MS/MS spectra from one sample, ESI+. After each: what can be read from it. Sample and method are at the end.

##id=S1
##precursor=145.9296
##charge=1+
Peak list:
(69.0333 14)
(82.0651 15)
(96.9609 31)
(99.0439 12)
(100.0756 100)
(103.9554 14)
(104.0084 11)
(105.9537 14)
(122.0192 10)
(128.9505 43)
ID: Reads as iron adduct ion (FeC2H2O4+). Eluted at 247 s.

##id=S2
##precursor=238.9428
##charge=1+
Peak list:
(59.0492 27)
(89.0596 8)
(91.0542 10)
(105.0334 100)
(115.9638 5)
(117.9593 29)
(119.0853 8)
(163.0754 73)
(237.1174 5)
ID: No formula scored well. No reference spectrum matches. Eluted at 259 s.

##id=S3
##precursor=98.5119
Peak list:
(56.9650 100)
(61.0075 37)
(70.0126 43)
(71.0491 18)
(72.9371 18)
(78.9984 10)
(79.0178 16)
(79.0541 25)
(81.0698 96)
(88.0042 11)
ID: No formula scored well. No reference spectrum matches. Eluted at 250 s.

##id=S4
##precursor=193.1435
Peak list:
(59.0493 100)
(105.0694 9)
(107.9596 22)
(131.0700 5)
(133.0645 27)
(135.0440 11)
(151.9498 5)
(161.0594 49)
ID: Likely formula C9H20O4 ([M+H]+, ion C9H21O4+). Eluted at 262 s.

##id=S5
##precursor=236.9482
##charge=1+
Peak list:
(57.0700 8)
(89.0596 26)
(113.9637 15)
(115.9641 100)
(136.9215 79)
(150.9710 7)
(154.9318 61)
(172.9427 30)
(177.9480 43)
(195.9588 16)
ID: Likely inorganic or metal-containing ion. Eluted at 248 s.

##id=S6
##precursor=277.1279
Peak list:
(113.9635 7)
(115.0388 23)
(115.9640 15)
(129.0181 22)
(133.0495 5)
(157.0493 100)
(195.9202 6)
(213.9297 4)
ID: Likely Triethyl citrate, CCOC(=O)CC(O)(CC(=O)OCC)C(=O)OCC (C12H20O7, [M+H]+). Class: Carboxylic acids and derivatives. Eluted at 258 s.
Candidates for C12H20O7 [M+H]+, with the chance of each: Triethyl citrate, CCOC(=O)CC(O)(CC(=O)OCC)C(=O)OCC 0.75; none of these 0.25
Peak formulas, by exact mass: m/z 157.0493 C7H9O4+; m/z 133.0495 C5H9O4+; m/z 129.0181 C5H5O4+; m/z 115.0388 C5H7O3+

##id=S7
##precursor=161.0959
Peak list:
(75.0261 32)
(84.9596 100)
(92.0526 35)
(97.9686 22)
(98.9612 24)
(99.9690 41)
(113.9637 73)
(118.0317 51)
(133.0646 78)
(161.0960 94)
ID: Best ion formula, uncertain: C11H13O+. May be an in-source fragment. Much of the strong signal is not assigned to this ion. Eluted at 244 s.

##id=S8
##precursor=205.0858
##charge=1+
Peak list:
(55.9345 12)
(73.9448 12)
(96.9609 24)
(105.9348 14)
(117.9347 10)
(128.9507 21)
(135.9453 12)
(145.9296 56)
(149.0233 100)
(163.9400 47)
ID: [M+H-H2O]+ of C12H14O4; best candidate, uncertain: Monobutyl phthalate, CCCCOC(=O)c1ccccc1C(=O)O. Much of the strong signal is not assigned to this ion. Eluted at 236 s.

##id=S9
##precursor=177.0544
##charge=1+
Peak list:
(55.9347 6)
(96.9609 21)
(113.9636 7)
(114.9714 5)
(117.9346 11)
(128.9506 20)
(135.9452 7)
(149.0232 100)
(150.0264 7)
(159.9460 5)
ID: Likely Monoethyl phthalate, CCOC(=O)c1ccccc1C(=O)O or a close isomer (C10H10O4, [M+H-H2O]+). Eluted at 239 s.
Candidates for C10H10O4 [M+H-H2O]+, with the chance of each: Monoethyl phthalate, CCOC(=O)c1ccccc1C(=O)O 0.26; none of these 0.74
Peak formulas, by exact mass: m/z 149.0232 C8H5O3+

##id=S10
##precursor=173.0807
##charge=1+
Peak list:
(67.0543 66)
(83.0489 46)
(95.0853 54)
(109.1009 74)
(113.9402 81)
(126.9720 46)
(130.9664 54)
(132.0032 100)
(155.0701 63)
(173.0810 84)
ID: The ion is C8H13O4+. Another ion of the same compound would help confirm this. Much of the strong signal is not assigned to this ion. Eluted at 235 s.

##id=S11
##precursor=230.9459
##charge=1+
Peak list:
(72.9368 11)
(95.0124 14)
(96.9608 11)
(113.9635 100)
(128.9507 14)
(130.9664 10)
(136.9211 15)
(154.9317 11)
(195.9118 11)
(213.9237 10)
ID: Likely inorganic or metal-containing ion. Eluted at 253 s.

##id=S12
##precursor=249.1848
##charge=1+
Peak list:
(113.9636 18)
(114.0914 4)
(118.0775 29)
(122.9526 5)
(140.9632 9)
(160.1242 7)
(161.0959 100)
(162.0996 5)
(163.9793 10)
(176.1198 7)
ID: Likely formula C16H24O2 ([M+H]+, ion C16H25O2+). Eluted at 240 s.
Peak formulas, by exact mass: m/z 161.0959 C11H13O+; m/z 118.0775 C9H10+•

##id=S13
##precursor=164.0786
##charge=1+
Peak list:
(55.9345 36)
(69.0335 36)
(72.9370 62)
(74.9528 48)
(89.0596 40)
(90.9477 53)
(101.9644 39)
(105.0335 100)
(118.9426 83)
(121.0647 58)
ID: Best ion formula, uncertain: C10H11O2+. The selected precursor is its M+1 isotope peak. Eluted at 267 s.

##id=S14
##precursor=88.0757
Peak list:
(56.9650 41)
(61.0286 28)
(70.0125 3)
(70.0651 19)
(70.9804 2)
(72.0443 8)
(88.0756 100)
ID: Likely formula C4H9NO ([M+H]+, ion C4H10NO+). Eluted at 249 s.

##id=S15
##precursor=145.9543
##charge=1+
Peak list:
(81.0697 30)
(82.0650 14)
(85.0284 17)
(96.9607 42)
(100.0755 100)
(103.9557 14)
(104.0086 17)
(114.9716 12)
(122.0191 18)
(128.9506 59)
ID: Likely inorganic or metal-containing ion. Eluted at 267 s.

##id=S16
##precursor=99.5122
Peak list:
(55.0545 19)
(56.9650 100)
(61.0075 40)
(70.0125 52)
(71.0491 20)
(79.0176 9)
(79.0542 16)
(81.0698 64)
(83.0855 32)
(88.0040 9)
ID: No formula scored well. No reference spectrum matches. Eluted at 237 s.

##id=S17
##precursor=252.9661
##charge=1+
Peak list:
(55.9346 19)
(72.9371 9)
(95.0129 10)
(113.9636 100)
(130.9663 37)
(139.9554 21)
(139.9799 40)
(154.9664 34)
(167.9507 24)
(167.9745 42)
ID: Likely inorganic or metal-containing ion. Eluted at 240 s.

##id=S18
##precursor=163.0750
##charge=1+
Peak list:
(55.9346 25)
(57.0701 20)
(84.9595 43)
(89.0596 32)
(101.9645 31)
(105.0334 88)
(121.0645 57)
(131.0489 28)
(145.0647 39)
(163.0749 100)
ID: Likely formula C10H10O2 ([M+H]+, ion C10H11O2+). Eluted at 258 s.
Candidates for C10H10O2 [M+H]+, with the chance of each: Benzoylacetone, CC(=O)CC(=O)c1ccccc1 0.17; none of these 0.83
Peak formulas, by exact mass: m/z 163.0749 C10H11O2+ precursor; m/z 145.0647 C10H9O+; m/z 131.0489 C9H7O+; m/z 121.0645 C8H9O+; m/z 105.0334 C7H5O+

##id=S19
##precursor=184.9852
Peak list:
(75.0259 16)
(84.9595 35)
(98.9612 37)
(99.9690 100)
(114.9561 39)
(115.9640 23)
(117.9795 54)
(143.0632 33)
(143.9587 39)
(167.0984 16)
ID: Likely inorganic or metal-containing ion. Eluted at 243 s.

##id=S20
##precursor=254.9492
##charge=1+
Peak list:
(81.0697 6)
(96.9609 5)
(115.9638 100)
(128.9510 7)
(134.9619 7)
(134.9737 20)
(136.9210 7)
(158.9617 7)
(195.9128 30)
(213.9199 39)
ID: Likely inorganic or metal-containing ion. Eluted at 270 s.

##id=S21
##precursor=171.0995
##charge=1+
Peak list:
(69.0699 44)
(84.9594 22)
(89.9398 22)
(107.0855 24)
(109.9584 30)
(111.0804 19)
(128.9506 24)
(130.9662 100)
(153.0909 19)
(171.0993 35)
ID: The ion is C7H16NaO3+. Another ion of the same compound would help confirm this. Much of the strong signal is not assigned to this ion. Eluted at 246 s.

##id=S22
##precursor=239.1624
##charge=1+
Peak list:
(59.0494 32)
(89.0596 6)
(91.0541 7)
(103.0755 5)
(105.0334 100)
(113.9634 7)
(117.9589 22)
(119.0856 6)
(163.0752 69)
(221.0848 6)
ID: Best ion formula, uncertain: C14H23O3+. The call may need more than this one scan. Eluted at 270 s.
Peak formulas, by exact mass: m/z 119.0856 C9H11+; m/z 105.0334 C7H5O+; m/z 103.0755 C5H11O2+; m/z 91.0541 C7H7+; m/z 59.0494 C3H7O+

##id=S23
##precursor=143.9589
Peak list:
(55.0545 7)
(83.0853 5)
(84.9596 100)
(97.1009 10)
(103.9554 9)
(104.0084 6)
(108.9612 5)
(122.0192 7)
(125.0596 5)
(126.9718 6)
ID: No formula scored well. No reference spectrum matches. Eluted at 257 s.

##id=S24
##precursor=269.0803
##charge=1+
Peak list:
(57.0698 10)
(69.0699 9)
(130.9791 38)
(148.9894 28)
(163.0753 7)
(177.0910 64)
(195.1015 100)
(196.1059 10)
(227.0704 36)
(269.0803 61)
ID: Neutral losses: C2H2O to 227.0704. Small ions: 69.0699 C5H9+, 57.0698 C4H9+. No formula scored well. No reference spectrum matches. Eluted at 244 s.

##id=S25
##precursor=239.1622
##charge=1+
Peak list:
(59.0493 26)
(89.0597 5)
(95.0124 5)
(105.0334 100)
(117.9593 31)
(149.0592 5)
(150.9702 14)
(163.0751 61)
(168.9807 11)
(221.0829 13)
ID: Best ion formula, uncertain: C12H24NaO3+. The call may need more than this one scan. Eluted at 237 s.

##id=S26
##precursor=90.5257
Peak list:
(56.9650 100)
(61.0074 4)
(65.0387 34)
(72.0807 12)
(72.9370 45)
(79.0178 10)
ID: No formula scored well. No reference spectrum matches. Eluted at 255 s.

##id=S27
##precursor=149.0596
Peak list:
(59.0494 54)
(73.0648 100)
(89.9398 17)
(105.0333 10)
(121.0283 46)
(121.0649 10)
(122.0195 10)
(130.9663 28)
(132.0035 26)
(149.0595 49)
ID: The ion is C9H9O2+. Eluted at 246 s.

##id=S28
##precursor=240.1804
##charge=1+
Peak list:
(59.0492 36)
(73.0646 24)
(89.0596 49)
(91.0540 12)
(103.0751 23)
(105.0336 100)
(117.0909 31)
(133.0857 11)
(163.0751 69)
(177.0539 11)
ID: The ion is C10H26NO5+. Eluted at 254 s.

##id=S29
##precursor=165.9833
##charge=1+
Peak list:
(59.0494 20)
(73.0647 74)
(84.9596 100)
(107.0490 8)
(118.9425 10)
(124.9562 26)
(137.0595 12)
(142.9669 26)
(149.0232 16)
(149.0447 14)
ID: Likely inorganic or metal-containing ion. Eluted at 244 s.

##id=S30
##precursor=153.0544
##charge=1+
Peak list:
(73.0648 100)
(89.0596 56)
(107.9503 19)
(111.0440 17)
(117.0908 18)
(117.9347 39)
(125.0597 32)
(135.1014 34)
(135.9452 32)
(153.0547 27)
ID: The ion is C8H9O3+. Eluted at 239 s.

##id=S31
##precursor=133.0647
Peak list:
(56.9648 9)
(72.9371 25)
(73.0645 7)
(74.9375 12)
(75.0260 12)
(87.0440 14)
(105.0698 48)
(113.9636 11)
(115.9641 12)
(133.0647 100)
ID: The ion is C9H9O+. Eluted at 246 s.

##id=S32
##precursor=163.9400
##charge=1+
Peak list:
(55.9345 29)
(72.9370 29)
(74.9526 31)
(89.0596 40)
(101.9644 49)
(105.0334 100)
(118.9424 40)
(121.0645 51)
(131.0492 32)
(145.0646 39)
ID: Likely inorganic or metal-containing ion. Eluted at 256 s.

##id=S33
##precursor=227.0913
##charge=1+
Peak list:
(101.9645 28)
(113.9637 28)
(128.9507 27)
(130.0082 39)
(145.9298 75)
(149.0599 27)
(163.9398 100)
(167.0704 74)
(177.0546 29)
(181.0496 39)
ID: Likely formula C11H14O5 ([M+H]+, ion C11H15O5+). Much of the strong signal is not assigned to this ion. Eluted at 250 s.

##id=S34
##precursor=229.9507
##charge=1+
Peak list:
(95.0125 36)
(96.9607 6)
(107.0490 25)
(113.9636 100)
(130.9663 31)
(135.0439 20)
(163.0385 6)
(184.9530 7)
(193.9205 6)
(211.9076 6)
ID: Reads as iron adduct ion (FeC6H6O6+). Eluted at 240 s.

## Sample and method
Organisms in the study include: Aspergillaceae sp., Meruliaceae sp.
Acquired on: Q Exactive Plus
Study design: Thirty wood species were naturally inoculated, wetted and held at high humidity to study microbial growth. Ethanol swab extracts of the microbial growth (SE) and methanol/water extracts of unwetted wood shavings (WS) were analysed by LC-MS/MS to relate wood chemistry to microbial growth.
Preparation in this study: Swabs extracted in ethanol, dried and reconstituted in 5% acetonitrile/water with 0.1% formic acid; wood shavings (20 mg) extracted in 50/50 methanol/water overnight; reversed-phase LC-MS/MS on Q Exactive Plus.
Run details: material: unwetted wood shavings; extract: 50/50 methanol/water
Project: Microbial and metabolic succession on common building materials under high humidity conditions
